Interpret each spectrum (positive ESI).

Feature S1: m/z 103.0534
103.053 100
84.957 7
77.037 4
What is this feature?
Ion formula probably C8H7+. This scan alone may not settle the call. Retention time: 41 s.

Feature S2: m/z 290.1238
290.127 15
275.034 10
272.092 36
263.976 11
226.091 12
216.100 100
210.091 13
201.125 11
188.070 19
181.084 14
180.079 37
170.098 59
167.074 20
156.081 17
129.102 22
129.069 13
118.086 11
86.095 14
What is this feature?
Low-mass fragments fit 129.069 C10H9+, 118.086 C5H12NO2+. No confident formula. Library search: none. Retention time: 147 s.

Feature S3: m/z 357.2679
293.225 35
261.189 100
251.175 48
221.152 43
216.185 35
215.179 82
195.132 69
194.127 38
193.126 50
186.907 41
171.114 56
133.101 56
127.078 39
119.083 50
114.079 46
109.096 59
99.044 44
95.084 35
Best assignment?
Low-mass fragments fit 133.101 C10H13+. No confident formula. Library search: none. Retention time: 435 s.

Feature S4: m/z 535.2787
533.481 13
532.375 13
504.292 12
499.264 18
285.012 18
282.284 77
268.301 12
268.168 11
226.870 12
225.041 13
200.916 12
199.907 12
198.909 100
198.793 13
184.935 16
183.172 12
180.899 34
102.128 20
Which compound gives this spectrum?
Low-mass fragments fit 102.128 C6H16N+. No confident formula. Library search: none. Retention time: 530 s.

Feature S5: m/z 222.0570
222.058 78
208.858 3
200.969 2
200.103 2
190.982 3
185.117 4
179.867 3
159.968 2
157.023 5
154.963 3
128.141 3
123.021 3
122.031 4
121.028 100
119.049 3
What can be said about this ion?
Tentative formulas, best first: C11H12NO2S+ 0.11. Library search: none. Retention time: 235 s.

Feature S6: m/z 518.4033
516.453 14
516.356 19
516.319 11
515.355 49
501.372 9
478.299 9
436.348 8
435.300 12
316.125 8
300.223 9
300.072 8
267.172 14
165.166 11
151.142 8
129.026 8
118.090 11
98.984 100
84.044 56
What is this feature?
Low-mass fragments fit 84.044 C4H6NO+. Often a marker: 84.044 (glutamate or glutamine fragment); isomers are possible. No confident formula. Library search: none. Retention time: 534 s.

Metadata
Organism or sample type: Homo sapiens
Acquired on: maXis
Study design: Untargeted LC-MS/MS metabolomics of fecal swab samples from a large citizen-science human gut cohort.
Run details: extract: 90% ethanol, resuspended in 50% methanol; clinical group: unhealthy (not otherwise specified); material: feces
Dataset: AmericanGut3K dataset
MassIVE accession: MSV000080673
